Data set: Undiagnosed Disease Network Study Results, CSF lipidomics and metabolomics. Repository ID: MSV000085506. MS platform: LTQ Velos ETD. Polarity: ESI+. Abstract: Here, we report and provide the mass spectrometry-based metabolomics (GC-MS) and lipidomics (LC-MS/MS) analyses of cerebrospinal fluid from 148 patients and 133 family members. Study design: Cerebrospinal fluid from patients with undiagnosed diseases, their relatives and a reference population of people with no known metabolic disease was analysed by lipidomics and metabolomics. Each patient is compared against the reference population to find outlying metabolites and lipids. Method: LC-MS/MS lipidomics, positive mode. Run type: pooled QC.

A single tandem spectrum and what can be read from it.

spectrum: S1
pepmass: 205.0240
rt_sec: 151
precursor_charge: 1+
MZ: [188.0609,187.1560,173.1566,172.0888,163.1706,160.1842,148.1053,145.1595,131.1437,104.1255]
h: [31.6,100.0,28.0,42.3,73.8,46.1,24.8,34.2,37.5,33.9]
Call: Unassigned.
